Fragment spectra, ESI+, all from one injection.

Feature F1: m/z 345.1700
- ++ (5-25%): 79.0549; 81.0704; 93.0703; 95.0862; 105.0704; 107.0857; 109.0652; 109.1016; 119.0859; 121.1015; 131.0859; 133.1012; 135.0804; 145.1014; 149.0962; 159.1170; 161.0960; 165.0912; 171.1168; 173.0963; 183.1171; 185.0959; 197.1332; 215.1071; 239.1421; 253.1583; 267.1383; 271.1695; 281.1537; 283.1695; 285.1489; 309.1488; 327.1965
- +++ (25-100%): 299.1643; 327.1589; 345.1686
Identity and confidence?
Ion formula C20H25O5+; adduct and structure open. (p = 1.00). Retention time: 466 s.
Peak assignments: 345.1686 precursor; 309.1488 C20H21O3+ loss of 2 H2O; 299.1643 C19H23O3+ loss of CH2O2; 285.1489 C18H21O3+ loss of C2H4O2; 283.1695 C19H23O2+ loss of CH2O3; 281.1537 C19H21O2+ loss of CH2O2 + H2O; 271.1695 C18H23O2+ loss of C2H2O3; 267.1383 C18H19O2+ loss of C2H6O3; 215.1071 C14H15O2+ loss of C6H10O3; 197.1332 C15H17+ loss of C5H8O5; 185.0959 C13H13O+ loss of C7H12O4; 183.1171 C14H15+ loss of C6H10O5; 173.0963 C12H13O+ loss of C8H12O4; 171.1168 C13H15+ loss of C7H10O5; 165.0912 C10H13O2+ loss of C10H12O3; 161.0960 C11H13O+ loss of C9H12O4; 159.1170 C12H15+ loss of C8H10O5; 149.0962 C10H13O+ loss of C10H12O4; 135.0804 C9H11O+; 131.0859 C10H11+; 119.0859 C9H11+; 109.1016 C8H13+; 109.0652 C7H9O+; 107.0857 C8H11+; 105.0704 C8H9+; 95.0862 C7H11+; 93.0703 C7H9+; 81.0704 C6H9+; 79.0549 C6H7+

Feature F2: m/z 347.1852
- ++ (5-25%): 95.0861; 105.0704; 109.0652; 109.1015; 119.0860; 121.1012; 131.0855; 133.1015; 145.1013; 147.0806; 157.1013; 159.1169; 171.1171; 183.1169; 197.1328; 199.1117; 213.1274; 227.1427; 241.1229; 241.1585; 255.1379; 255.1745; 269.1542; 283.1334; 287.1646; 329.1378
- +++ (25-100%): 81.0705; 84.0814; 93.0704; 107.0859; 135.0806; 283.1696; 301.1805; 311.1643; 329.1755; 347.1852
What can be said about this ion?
Neutral losses: H2O to 329.1755, 2 H2O to 311.1643, CH2O2 to 301.1805, CH2O2 + H2O to 283.1696. Small ions: 171.1171 C13H15+, 159.1169 C12H15+, 157.1013 C12H13+, 135.0806 C9H11O+, 131.0855 C10H11+, 119.0860 C9H11+, 109.1015 C8H13+, 109.0652 C7H9O+, 107.0859 C8H11+, 105.0704 C8H9+, 95.0861 C7H11+, 93.0704 C7H9+, 84.0814 C5H10N+, 81.0705 C6H9+. Often a marker: 84.0814 (lysine or pipecolate immonium); isomers are possible. Formula: undetermined. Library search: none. Retention time: 465 s.

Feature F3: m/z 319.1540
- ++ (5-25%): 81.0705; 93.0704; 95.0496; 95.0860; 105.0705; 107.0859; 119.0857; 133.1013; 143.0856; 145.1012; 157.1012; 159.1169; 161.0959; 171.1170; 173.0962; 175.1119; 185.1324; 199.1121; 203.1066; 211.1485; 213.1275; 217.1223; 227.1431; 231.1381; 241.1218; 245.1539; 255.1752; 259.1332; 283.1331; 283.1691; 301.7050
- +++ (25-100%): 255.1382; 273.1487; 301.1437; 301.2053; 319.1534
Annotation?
Ion formula C18H23O5+; adduct and structure open. (p = 1.00). Retention time: 440 s.
Peak assignments: 319.1534 precursor; 301.1437 C18H21O4+ loss of H2O; 283.1331 C18H19O3+ loss of 2 H2O; 273.1487 C17H21O3+ loss of CH2O2; 259.1332 C16H19O3+ loss of C2H4O2; 255.1382 C17H19O2+ loss of CH2O2 + H2O; 245.1539 C16H21O2+ loss of C2H2O3; 231.1381 C15H19O2+ loss of C3H4O3; 227.1431 C16H19O+ loss of C2H4O4; 217.1223 C14H17O2+ loss of C4H6O3; 213.1275 C15H17O+ loss of C3H6O4; 211.1485 C16H19+ loss of C2H4O5; 203.1066 C13H15O2+ loss of C5H8O3; 199.1121 C14H15O+ loss of C4H8O4; 185.1324 C14H17+ loss of C4H6O5; 175.1119 C12H15O+ loss of C6H8O4; 173.0962 C12H13O+ loss of C6H10O4; 171.1170 C13H15+ loss of C5H8O5; 161.0959 C11H13O+ loss of C7H10O4; 159.1169 C12H15+ loss of C6H8O5; 157.1012 C12H13+ loss of C6H10O5; 143.0856 C11H11+ loss of C7H12O5; 119.0857 C9H11+; 107.0859 C8H11+; 105.0705 C8H9+; 95.0860 C7H11+; 95.0496 C6H7O+; 93.0704 C7H9+; 81.0705 C6H9+

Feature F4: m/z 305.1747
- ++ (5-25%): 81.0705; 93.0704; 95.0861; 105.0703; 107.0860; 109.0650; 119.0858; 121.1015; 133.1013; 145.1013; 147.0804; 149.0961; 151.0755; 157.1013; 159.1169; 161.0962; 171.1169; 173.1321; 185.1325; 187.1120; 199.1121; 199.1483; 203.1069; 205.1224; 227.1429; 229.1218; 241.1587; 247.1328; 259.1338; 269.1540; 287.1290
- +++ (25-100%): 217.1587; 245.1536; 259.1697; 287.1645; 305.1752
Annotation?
Neutral losses: H2O to 287.1645, 2 H2O to 269.1540, CH2O2 to 259.1697, C2H4O2 to 245.1536. Small ions: 171.1169 C13H15+, 161.0962 C11H13O+, 159.1169 C12H15+, 157.1013 C12H13+, 149.0961 C10H13O+, 147.0804 C10H11O+, 119.0858 C9H11+, 109.0650 C7H9O+, 107.0860 C8H11+, 105.0703 C8H9+, 95.0861 C7H11+, 93.0704 C7H9+, 81.0705 C6H9+. Formula: undetermined. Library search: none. Retention time: 468 s.

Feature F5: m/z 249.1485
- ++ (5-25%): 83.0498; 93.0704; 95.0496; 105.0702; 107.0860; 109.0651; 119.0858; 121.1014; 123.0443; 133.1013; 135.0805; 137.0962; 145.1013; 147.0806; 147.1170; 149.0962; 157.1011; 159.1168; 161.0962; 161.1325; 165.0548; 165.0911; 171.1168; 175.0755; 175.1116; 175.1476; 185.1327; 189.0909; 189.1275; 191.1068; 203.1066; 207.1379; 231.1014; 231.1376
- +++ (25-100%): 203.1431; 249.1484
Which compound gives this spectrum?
Likely formula C15H20O3 ([M+H]+, ion C15H21O3+). (p = 0.79). Retention time: 451 s.
Peak assignments: 249.1484 precursor; 207.1379 C13H19O2+ loss of C2H2O; 203.1431 C14H19O+ loss of CH2O2; 203.1066 C13H15O2+ loss of C2H6O; 191.1068 C12H15O2+ loss of C3H6O; 189.1275 C13H17O+ loss of C2H4O2; 189.0909 C12H13O2+ loss of C3H8O; 185.1327 C14H17+ loss of CH2O2 + H2O; 175.1476 C13H19+ loss of C2H2O3; 175.1116 C12H15O+ loss of C3H6O2; 175.0755 C11H11O2+ loss of C4H10O; 171.1168 C13H15+ loss of C2H6O3; 165.0911 C10H13O2+ loss of C5H8O; 165.0548 C9H9O3+ loss of C6H12; 161.1325 C12H17+ loss of C3H4O3; 161.0962 C11H13O+ loss of C4H8O2; 159.1168 C12H15+ loss of C3H6O3; 157.1011 C12H13+ loss of C3H8O3; 149.0962 C10H13O+ loss of C5H8O2; 147.1170 C11H15+ loss of C4H6O3; 147.0806 C10H11O+ loss of C5H10O2; 137.0962 C9H13O+ loss of C6H8O2; 135.0805 C9H11O+ loss of C6H10O2; 123.0443 C7H7O2+ loss of C8H14O; 119.0858 C9H11+ loss of C6H10O3; 109.0651 C7H9O+ loss of C8H12O2; 107.0860 C8H11+ loss of C7H10O3; 105.0702 C8H9+ loss of C7H12O3; 95.0496 C6H7O+ loss of C9H14O2; 93.0704 C7H9+ loss of C8H12O3; 83.0498 C5H7O+ loss of C10H14O2

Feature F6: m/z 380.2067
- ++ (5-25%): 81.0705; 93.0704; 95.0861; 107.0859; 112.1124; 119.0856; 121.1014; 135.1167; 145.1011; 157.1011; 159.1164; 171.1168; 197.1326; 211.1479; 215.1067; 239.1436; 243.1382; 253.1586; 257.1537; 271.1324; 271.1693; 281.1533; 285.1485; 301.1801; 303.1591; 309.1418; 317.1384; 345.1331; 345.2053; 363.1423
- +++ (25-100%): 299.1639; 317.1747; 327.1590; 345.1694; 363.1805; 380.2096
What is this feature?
Likely formula C20H26O6 ([M+NH4]+, ion C20H30NO6+). (p = 0.97). Retention time: 444 s.
Peak assignments: 380.2096 precursor; 363.1805 C20H27O6+ loss of NH3; 327.1590 C20H23O4+ loss of 2 H2O + NH3; 317.1747 C19H25O4+ loss of CH5NO2; 317.1384 C18H21O5+ loss of C2H9NO; 303.1591 C18H23O4+ loss of C2H7NO2; 301.1801 C19H25O3+ loss of CH5NO3; 285.1485 C18H21O3+ loss of C2H9NO3; 271.1693 C18H23O2+ loss of C2H7NO4; 257.1537 C17H21O2+ loss of C3H9NO4; 253.1586 C18H21O+ loss of C2H9NO5; 243.1382 C16H19O2+ loss of C4H11NO4; 239.1436 C17H19O+ loss of C3H11NO5; 215.1067 C14H15O2+ loss of C6H15NO4; 211.1479 C16H19+ loss of C4H11NO6; 197.1326 C15H17+ loss of C5H13NO6; 171.1168 C13H15+; 159.1164 C12H15+; 157.1011 C12H13+; 135.1167 C10H15+; 119.0856 C9H11+; 107.0859 C8H11+; 95.0861 C7H11+; 93.0704 C7H9+; 81.0705 C6H9+

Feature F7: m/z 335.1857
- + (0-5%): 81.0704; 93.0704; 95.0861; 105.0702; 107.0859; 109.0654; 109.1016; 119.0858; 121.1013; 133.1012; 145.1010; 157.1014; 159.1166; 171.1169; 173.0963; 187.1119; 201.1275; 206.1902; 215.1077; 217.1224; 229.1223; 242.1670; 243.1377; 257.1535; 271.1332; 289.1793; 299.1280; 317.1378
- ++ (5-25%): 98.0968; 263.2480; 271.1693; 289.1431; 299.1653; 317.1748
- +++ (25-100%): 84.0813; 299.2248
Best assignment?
Small ions: 98.0968 C6H12N+, 84.0813 C5H10N+. Often a marker: 84.0813 (lysine or pipecolate immonium); isomers are possible. Formula: undetermined. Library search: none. Retention time: 446 s.

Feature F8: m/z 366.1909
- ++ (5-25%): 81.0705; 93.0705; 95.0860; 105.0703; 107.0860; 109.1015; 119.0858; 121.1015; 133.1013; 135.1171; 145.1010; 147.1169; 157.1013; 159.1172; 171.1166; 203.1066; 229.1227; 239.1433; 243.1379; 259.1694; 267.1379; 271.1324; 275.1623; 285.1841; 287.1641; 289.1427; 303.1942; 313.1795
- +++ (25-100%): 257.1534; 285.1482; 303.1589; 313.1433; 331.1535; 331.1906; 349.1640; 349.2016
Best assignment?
Likely formula C19H24O6 ([M+NH4]+, ion C19H28NO6+). Retention time: 436 s.

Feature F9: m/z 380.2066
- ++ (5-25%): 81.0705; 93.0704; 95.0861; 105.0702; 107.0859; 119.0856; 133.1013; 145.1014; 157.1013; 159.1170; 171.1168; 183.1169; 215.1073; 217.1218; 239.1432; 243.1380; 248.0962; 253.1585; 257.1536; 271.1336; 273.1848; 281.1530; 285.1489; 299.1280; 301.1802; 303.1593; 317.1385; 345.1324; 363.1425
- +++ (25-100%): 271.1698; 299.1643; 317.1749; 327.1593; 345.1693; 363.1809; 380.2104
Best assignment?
Likely formula C20H26O6 ([M+NH4]+, ion C20H30NO6+). (p = 0.98). Retention time: 438 s.
Peak assignments: 380.2104 precursor; 363.1809 C20H27O6+ loss of NH3; 327.1593 C20H23O4+ loss of 2 H2O + NH3; 317.1749 C19H25O4+ loss of CH5NO2; 317.1385 C18H21O5+ loss of C2H9NO; 303.1593 C18H23O4+ loss of C2H7NO2; 301.1802 C19H25O3+ loss of CH5NO3; 299.1643 C19H23O3+ loss of CH7NO3; 299.1280 C18H19O4+ loss of C2H11NO2; 285.1489 C18H21O3+ loss of C2H9NO3; 273.1848 C18H25O2+ loss of C2H5NO4; 271.1698 C18H23O2+ loss of C2H7NO4; 271.1336 C17H19O3+ loss of C3H11NO3; 257.1536 C17H21O2+ loss of C3H9NO4; 253.1585 C18H21O+ loss of C2H9NO5; 243.1380 C16H19O2+ loss of C4H11NO4; 239.1432 C17H19O+ loss of C3H11NO5; 215.1073 C14H15O2+ loss of C6H15NO4; 183.1169 C14H15+ loss of C6H15NO6; 171.1168 C13H15+; 159.1170 C12H15+; 157.1013 C12H13+; 119.0856 C9H11+; 107.0859 C8H11+; 105.0702 C8H9+; 95.0861 C7H11+; 93.0704 C7H9+; 81.0705 C6H9+

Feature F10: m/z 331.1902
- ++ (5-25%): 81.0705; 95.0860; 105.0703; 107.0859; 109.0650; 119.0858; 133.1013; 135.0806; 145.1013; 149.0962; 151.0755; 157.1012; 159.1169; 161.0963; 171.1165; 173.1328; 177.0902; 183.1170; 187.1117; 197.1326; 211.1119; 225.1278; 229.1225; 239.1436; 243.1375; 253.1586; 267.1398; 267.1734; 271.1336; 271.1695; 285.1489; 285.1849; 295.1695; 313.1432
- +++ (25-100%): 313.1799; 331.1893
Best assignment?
Neutral losses: H2O to 313.1799, 2 H2O to 295.1695, CH2O2 to 285.1849, C2H4O2 to 271.1695. Small ions: 173.1328 C13H17+, 159.1169 C12H15+, 157.1012 C12H13+, 149.0962 C10H13O+, 135.0806 C9H11O+, 119.0858 C9H11+, 109.0650 C7H9O+, 107.0859 C8H11+, 105.0703 C8H9+, 95.0860 C7H11+, 81.0705 C6H9+. Formula: undetermined. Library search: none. Retention time: 470 s.

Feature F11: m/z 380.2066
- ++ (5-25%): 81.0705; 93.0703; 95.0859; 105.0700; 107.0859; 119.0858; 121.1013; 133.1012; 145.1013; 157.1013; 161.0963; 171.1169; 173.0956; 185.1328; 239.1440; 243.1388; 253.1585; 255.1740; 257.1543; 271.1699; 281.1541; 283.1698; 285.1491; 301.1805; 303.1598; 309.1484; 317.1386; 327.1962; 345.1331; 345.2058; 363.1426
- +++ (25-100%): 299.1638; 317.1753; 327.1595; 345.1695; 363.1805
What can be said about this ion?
Likely formula C20H26O6 ([M+NH4]+, ion C20H30NO6+). (p = 0.98). Retention time: 462 s.
Peak assignments: 363.1805 C20H27O6+ loss of NH3; 327.1595 C20H23O4+ loss of 2 H2O + NH3; 317.1753 C19H25O4+ loss of CH5NO2; 317.1386 C18H21O5+ loss of C2H9NO; 303.1598 C18H23O4+ loss of C2H7NO2; 301.1805 C19H25O3+ loss of CH5NO3; 285.1491 C18H21O3+ loss of C2H9NO3; 283.1698 C19H23O2+ loss of CH7NO4; 281.1541 C19H21O2+ loss of CH9NO4; 271.1699 C18H23O2+ loss of C2H7NO4; 257.1543 C17H21O2+ loss of C3H9NO4; 253.1585 C18H21O+ loss of C2H9NO5; 243.1388 C16H19O2+ loss of C4H11NO4; 239.1440 C17H19O+ loss of C3H11NO5; 185.1328 C14H17+ loss of C6H13NO6; 171.1169 C13H15+; 161.0963 C11H13O+; 157.1013 C12H13+; 119.0858 C9H11+; 107.0859 C8H11+; 105.0700 C8H9+; 95.0859 C7H11+; 93.0703 C7H9+; 81.0705 C6H9+

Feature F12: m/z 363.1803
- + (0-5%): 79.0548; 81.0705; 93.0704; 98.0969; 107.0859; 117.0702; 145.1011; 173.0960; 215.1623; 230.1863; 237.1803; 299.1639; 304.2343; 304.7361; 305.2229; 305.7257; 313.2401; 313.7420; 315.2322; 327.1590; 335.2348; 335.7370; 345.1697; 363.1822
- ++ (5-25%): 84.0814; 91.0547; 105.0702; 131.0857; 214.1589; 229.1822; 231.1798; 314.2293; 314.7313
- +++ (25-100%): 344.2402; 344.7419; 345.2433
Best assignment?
Likely formula C20H26O6 ([M+H]+, ion C20H27O6+). Much of the strong signal is not assigned to this ion. Retention time: 463 s.

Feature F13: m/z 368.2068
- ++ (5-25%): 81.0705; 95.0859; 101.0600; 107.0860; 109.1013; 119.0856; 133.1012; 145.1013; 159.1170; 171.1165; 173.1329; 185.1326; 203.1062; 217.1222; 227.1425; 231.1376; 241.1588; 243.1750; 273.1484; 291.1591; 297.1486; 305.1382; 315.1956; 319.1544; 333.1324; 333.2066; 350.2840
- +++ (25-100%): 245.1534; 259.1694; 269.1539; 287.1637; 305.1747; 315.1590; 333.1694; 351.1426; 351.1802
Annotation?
Likely formula C19H26O6 ([M+NH4]+, ion C19H30NO6+). (p = 0.97). Retention time: 443 s.
Peak assignments: 351.1802 C19H27O6+ loss of NH3; 319.1544 C18H23O5+ loss of CH7NO; 315.1590 C19H23O4+ loss of 2 H2O + NH3; 305.1747 C18H25O4+ loss of CH5NO2; 305.1382 C17H21O5+ loss of C2H9NO; 297.1486 C19H21O3+ loss of H9NO3; 291.1591 C17H23O4+ loss of C2H7NO2; 273.1484 C17H21O3+ loss of C2H9NO3; 269.1539 C18H21O2+ loss of CH9NO4; 259.1694 C17H23O2+ loss of C2H7NO4; 245.1534 C16H21O2+ loss of C3H9NO4; 243.1750 C17H23O+ loss of C2H7NO5; 241.1588 C17H21O+ loss of C2H9NO5; 231.1376 C15H19O2+ loss of C4H11NO4; 217.1222 C14H17O2+ loss of C5H13NO4; 185.1326 C14H17+ loss of C5H13NO6; 173.1329 C13H17+ loss of C6H13NO6; 171.1165 C13H15+ loss of C6H15NO6; 159.1170 C12H15+; 119.0856 C9H11+; 109.1013 C8H13+; 107.0860 C8H11+; 101.0600 C5H9O2+; 95.0859 C7H11+; 81.0705 C6H9+

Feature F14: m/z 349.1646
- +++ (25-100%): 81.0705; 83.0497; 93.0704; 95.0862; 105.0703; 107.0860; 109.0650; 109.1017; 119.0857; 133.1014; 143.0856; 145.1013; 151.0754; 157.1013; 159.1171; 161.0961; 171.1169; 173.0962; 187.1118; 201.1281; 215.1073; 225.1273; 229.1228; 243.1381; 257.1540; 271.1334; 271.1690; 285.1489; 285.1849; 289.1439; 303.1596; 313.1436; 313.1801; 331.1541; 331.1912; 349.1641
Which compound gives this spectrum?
Likely formula C19H24O6 ([M+H]+, ion C19H25O6+). (p = 0.87). Retention time: 438 s.
Peak assignments: 349.1641 precursor; 331.1541 C19H23O5+ loss of H2O; 313.1436 C19H21O4+ loss of 2 H2O; 303.1596 C18H23O4+ loss of CH2O2; 289.1439 C17H21O4+ loss of C2H4O2; 285.1489 C18H21O3+ loss of CH2O2 + H2O; 271.1334 C17H19O3+ loss of C2H6O3; 257.1540 C17H21O2+ loss of C2H4O4; 243.1381 C16H19O2+ loss of C3H6O4; 229.1228 C15H17O2+ loss of C4H8O4; 225.1273 C16H17O+ loss of C3H8O5; 215.1073 C14H15O2+ loss of C5H10O4; 201.1281 C14H17O+ loss of C5H8O5; 187.1118 C13H15O+ loss of C6H10O5; 173.0962 C12H13O+ loss of C7H12O5; 171.1169 C13H15+ loss of C6H10O6; 161.0961 C11H13O+ loss of C8H12O5; 159.1171 C12H15+ loss of C7H10O6; 157.1013 C12H13+ loss of C7H12O6; 151.0754 C9H11O2+ loss of C10H14O4; 143.0856 C11H11+; 119.0857 C9H11+; 109.1017 C8H13+; 109.0650 C7H9O+; 107.0860 C8H11+; 105.0703 C8H9+; 95.0862 C7H11+; 93.0704 C7H9+; 83.0497 C5H7O+; 81.0705 C6H9+

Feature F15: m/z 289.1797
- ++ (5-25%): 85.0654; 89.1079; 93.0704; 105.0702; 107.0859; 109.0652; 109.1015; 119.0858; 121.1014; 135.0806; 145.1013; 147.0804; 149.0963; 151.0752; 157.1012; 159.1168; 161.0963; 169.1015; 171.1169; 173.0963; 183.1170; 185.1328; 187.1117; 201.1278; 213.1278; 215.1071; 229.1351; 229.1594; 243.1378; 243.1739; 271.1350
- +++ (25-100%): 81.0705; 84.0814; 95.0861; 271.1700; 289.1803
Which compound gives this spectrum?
Neutral losses: H2O to 271.1700, CH2O2 to 243.1739, C2H6O to 243.1378, C2H4O2 to 229.1594. Small ions: 171.1169 C13H15+, 169.1015 C13H13+, 159.1168 C12H15+, 157.1012 C12H13+, 149.0963 C10H13O+, 147.0804 C10H11O+, 135.0806 C9H11O+, 119.0858 C9H11+, 109.1015 C8H13+, 109.0652 C7H9O+, 107.0859 C8H11+, 105.0702 C8H9+, 95.0861 C7H11+, 93.0704 C7H9+, 89.1079 C4H13N2+, 85.0654 C5H9O+, 84.0814 C5H10N+, 81.0705 C6H9+. Often a marker: 84.0814 (lysine or pipecolate immonium); isomers are possible. Formula: undetermined. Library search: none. Retention time: 468 s.

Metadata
Source given for the study: environmental samples
Instrument: Q Exactive
Preparation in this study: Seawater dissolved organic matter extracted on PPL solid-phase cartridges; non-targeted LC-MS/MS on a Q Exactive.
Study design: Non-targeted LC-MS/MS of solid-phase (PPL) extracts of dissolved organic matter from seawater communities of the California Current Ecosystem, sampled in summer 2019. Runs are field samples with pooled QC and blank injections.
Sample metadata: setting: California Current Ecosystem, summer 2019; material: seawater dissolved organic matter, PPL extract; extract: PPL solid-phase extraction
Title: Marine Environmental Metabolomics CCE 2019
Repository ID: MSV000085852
